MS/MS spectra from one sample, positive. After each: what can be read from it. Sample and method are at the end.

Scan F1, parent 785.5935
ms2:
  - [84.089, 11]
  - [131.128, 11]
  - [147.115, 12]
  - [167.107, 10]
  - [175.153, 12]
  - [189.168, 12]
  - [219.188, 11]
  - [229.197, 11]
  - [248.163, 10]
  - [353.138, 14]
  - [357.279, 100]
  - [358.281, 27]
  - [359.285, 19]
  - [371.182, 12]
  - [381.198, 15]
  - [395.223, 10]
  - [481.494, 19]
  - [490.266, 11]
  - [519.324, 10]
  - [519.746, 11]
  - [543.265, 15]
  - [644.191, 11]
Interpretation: Ion formula probably C48H81O8+. Much of the strong signal is not assigned to this ion. Observed at 6.3 min.

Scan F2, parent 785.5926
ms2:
  - [104.107, 3]
  - [135.115, 3]
  - [147.115, 3]
  - [163.171, 3]
  - [175.111, 3]
  - [175.139, 4]
  - [181.125, 3]
  - [196.141, 3]
  - [215.180, 4]
  - [221.149, 3]
  - [229.195, 5, "C17H25+"]
  - [249.191, 3]
  - [253.183, 3]
  - [275.197, 4]
  - [298.215, 3]
  - [312.154, 3]
  - [339.264, 10]
  - [357.278, 100, "C24H37O2+"]
  - [358.281, 17]
  - [359.337, 3]
  - [375.287, 10]
  - [413.311, 3]
Interpretation: Ion formula probably C48H81O8+. This scan alone may not settle the call. (p = 0.90). Observed at 6.4 min.

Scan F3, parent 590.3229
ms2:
  - [46.966, 14]
  - [98.985, 14]
  - [104.106, 52, "C5H14NO+"]
  - [105.113, 13]
  - [146.979, 19]
  - [159.119, 15]
  - [177.031, 15]
  - [212.147, 15]
  - [225.096, 12]
  - [242.060, 12]
  - [286.103, 12]
  - [294.011, 14]
  - [313.271, 14]
  - [367.297, 12]
  - [391.025, 13]
  - [407.250, 21]
  - [408.363, 13, "C29H46N+"]
  - [431.197, 14, "C22H33NaO5P+"]
  - [449.209, 17, "C24H34O6P+"]
  - [450.210, 12]
  - [531.247, 100, "C27H41NaO7P+ (C3H9N lost)"]
  - [532.249, 14]
Interpretation: Tentatively the lipid LPC 22:6 (C30H50NO7P, [M+Na]+). This scan alone may not settle the call. (p = 0.68). Observed at 6.6 min.

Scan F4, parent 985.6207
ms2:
  - [204.089, 4]
  - [234.960, 3]
  - [325.728, 3]
  - [341.304, 16]
  - [367.319, 5, "C21H44NaO3+"]
  - [443.253, 4]
  - [444.271, 4]
  - [461.265, 8]
  - [462.266, 4]
  - [463.270, 3]
  - [464.313, 3]
  - [482.321, 17]
  - [489.100, 3]
  - [497.342, 3]
  - [504.307, 100]
  - [504.383, 3]
  - [505.306, 20]
  - [505.899, 3]
  - [506.316, 5]
  - [546.347, 4]
  - [640.251, 3]
  - [879.475, 3]
Interpretation: Ion formula probably C46H96N2NaO14P2+. (p = 0.78). Observed at 7.4 min.

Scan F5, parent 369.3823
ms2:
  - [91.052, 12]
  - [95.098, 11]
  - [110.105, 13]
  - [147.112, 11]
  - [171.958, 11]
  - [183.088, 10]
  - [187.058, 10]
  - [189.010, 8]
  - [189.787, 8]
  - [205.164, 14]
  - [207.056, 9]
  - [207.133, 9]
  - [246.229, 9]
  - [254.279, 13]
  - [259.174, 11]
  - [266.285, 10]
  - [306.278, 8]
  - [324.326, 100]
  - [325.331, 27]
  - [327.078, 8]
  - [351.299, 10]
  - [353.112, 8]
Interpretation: Ion formula probably C23H49N2O+. This scan alone may not settle the call. Observed at 7.9 min.

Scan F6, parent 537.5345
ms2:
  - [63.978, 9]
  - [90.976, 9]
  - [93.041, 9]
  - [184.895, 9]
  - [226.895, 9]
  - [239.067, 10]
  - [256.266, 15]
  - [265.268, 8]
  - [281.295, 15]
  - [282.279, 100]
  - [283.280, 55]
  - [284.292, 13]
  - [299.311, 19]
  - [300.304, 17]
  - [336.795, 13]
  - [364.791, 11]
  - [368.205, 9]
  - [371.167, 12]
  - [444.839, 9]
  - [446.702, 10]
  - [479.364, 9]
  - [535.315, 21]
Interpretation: Ion formula probably C34H69N2O2+. Observed at 10.7 min.

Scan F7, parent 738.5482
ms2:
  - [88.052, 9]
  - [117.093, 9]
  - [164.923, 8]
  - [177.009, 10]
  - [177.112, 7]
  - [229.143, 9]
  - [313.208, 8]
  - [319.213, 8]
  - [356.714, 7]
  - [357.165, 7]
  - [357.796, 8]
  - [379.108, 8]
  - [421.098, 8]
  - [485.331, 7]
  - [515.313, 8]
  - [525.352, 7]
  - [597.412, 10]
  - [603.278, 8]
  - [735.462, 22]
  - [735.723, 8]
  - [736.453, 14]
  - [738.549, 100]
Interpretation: Composition C40H77NNaO9+; not identified further. This ion alone may not settle the call. Observed at 10.8 min.

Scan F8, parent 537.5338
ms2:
  - [93.112, 3]
  - [176.069, 4]
  - [204.985, 3]
  - [213.112, 3]
  - [253.256, 3]
  - [254.301, 4]
  - [256.267, 6]
  - [263.044, 4]
  - [281.294, 13, "C18H37N2+"]
  - [282.278, 100, "C18H36NO+"]
  - [283.282, 15]
  - [284.286, 6]
  - [284.827, 4]
  - [291.814, 3]
  - [299.305, 17, "C18H39N2O+"]
  - [300.308, 5]
  - [307.823, 3]
  - [309.088, 4]
  - [309.329, 3]
  - [311.292, 5]
  - [371.158, 4]
  - [433.872, 4]
Interpretation: Likely formula C34H68N2O2 ([M+H]+, ion C34H69N2O2+). (p = 0.78). Observed at 10.8 min.
Possible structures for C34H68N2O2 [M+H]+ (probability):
- N-[2-(hexadecanoylamino)ethyl]hexadecanamide, CCCCCCCCCCCCCCCC(=O)NCCNC(=O)CCCCCCCCCCCCCCC (0.31)
- 2-hexyl-N-[2-(2-hexyldecanoylamino)ethyl]decanamide, CCCCCCCCC(CCCCCC)C(=O)NCCNC(=O)C(CCCCCC)CCCCCCCC (0.06)
- other (0.63)

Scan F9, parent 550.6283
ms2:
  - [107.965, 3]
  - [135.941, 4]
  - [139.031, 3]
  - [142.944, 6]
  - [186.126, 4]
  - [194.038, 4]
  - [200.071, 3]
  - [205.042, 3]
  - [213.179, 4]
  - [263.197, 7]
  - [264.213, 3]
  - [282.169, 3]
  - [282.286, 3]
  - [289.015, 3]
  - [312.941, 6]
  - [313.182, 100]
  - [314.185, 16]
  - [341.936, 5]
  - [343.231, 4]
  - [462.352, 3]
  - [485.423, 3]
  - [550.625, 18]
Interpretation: Ion formula probably C38H80N+. Much of the strong signal is not assigned to this ion. Observed at 11.1 min.

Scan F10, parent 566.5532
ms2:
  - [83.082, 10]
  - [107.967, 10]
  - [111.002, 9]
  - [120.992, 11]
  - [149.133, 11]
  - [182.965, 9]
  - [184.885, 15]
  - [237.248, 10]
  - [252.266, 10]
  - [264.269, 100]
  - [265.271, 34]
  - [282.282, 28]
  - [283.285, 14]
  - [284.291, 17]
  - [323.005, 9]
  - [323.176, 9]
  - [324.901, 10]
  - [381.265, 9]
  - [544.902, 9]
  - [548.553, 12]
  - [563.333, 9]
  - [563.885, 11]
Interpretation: Composition C36H72NO3+; not identified further. This scan alone may not settle the call. Observed at 11.4 min.

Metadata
Organism or sample type: Mus musculus
Instrument: maXis
Preparation in this study: Frozen duodenum extracted with methanol-water (7:3); reverse-phase C18 LC-MS on a Bruker maXis impact HD, electrospray positive mode.
Sample: genotype: specific pathogen free; material: duodenum tissue; method: C18 reverse phase, ESI positive, maXis impact HD; extract: methanol-water (7:3)
Title: GF vs. SPF Mouse Duodenum
Accession: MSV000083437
